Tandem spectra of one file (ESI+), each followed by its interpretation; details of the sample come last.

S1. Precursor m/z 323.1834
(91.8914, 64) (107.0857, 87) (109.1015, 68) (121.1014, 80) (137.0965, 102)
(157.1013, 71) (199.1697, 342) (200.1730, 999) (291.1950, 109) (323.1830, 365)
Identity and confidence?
Ion formula C16H28NaO5+; adduct and structure open. This ion alone may not settle the call. It comes off at 9.9 min.

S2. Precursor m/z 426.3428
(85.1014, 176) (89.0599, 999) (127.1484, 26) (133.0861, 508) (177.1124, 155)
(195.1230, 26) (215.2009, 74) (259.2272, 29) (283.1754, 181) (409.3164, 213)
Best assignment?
[M+NH4]+ of C21H44O7; best candidate, uncertain: CCCCCCCCCOCCOCCOCCOCCOCCOCCO. Likely class: Organooxygen compounds. It comes off at 9.9 min.
Ranked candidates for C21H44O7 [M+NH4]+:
  66% CCCCCCCCCOCCOCCOCCOCCOCCOCCO
  34% not listed
Annotated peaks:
  m/z 85.1014 C6H13+
  m/z 89.0599 C4H9O2+
  m/z 133.0861 C6H13O3+
  m/z 177.1124 C8H17O4+
  m/z 215.2009 C13H27O2+
  m/z 283.1754 C12H27O7+
  m/z 409.3164 C21H45O7+ (NH3 lost)

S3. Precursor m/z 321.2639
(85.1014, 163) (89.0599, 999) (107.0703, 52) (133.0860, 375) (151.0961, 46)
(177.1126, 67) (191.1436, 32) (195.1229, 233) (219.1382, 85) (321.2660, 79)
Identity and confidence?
Tentatively 2-[2-[2-(2-nonoxyethoxy)ethoxy]ethoxy]ethanol, CCCCCCCCCOCCOCCOCCOCCO or a related isomer (C17H36O5, [M+H]+). Likely class: Organooxygen compounds. It comes off at 9.9 min.
Ranked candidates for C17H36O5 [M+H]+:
  20% 2-[2-[2-(2-nonoxyethoxy)ethoxy]ethoxy]ethanol, CCCCCCCCCOCCOCCOCCOCCO
  80% not listed
Annotated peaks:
  m/z 85.1014 C6H13+
  m/z 107.0703 C4H11O3+
  m/z 151.0961 C6H15O4+
  m/z 195.1229 C8H19O5+
  m/z 321.2660 precursor

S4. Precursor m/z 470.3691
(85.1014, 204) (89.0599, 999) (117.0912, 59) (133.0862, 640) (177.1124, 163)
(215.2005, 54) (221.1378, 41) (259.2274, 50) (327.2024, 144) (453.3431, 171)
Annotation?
[M+NH4]+ of C23H48O8; best candidate, uncertain: CCCCCCCCCOCCOCCOCCOCCOCCOCCOCCO. Likely class: Organooxygen compounds. It comes off at 9.9 min.
Ranked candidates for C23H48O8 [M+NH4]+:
  62% CCCCCCCCCOCCOCCOCCOCCOCCOCCOCCO
  38% not listed
Annotated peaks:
  m/z 85.1014 C6H13+
  m/z 89.0599 C4H9O2+
  m/z 117.0912 C6H13O2+
  m/z 133.0862 C6H13O3+
  m/z 177.1124 C8H17O4+
  m/z 215.2005 C13H27O2+
  m/z 221.1378 C10H21O5+
  m/z 327.2024 C14H31O8+
  m/z 453.3431 C23H49O8+ (NH3 lost)

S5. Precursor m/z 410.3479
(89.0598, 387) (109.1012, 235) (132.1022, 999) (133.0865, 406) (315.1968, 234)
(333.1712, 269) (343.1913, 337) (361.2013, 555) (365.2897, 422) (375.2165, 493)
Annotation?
Precursor loses C2H7N to 365.2897. By mass alone: 133.0865 C6H13O3+, 132.1022 C6H14NO2+, 109.1012 C8H13+, 89.0598 C4H9O2+. Possible markers: 133.0865 (polyethylene glycol unit), 89.0598 (polyethylene glycol unit). No formula scored well. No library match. It comes off at 9.9 min.

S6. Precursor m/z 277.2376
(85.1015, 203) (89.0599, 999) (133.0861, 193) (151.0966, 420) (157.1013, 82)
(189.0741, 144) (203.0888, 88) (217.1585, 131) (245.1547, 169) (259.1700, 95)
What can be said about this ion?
Tentatively 2-[2-(2-nonoxyethoxy)ethoxy]ethanol, CCCCCCCCCOCCOCCOCCO or a related isomer (C15H32O4, [M+H]+). It comes off at 9.9 min.
Ranked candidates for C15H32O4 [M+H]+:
  25% 2-[2-(2-nonoxyethoxy)ethoxy]ethanol, CCCCCCCCCOCCOCCOCCO
  75% not listed
Annotated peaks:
  m/z 85.1015 C6H13+
  m/z 151.0966 C6H15O4+

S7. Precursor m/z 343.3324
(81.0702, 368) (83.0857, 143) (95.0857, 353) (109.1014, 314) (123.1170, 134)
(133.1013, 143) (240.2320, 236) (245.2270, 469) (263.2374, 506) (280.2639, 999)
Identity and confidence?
Formula candidates: C20H43N2O2+, score 0.52. Top candidate: [M+H]+ of C20H42N2O2. If C20H43N2O2+: fragments: 280.2639 C18H34NO+, 240.2320 C15H30NO+, 133.1013 C10H13+, 123.1170 C9H15+, 109.1014 C8H13+, 95.0857 C7H11+, 83.0857 C6H11+, 81.0702 C6H9+. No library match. It comes off at 10.0 min.

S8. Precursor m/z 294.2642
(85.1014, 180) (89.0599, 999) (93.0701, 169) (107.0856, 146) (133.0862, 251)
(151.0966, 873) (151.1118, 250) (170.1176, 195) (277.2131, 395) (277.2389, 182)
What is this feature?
Tentatively 2-[2-(2-nonoxyethoxy)ethoxy]ethanol, CCCCCCCCCOCCOCCOCCO or a related isomer (C15H32O4, [M+NH4]+). It comes off at 9.9 min.
Ranked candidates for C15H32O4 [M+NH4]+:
  22% 2-[2-(2-nonoxyethoxy)ethoxy]ethanol, CCCCCCCCCOCCOCCOCCO
  3% 2-[2-(2-nonan-2-yloxyethoxy)ethoxy]ethanol, CCCCCCCC(C)OCCOCCOCCO
  75% not listed
Annotated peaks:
  m/z 85.1014 C6H13+
  m/z 93.0701 C7H9+
  m/z 107.0856 C8H11+
  m/z 151.0966 C6H15O4+
  m/z 151.1118 C10H15O+

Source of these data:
Source given for the study: Ocean Environmental Samples
Mass spectrometer: Q Exactive
Study design: Environmental ocean samples collected (EcoHAB, MBARI) were profiled by untargeted LC-MS on a Q Exactive. Domoic acid and related toxin standards, blanks and QC runs were included. No experimental comparison is designed.
Method: Q Exactive
Project: 220420 EcoHABMBARI0421 EnvMetabOrbi
Repository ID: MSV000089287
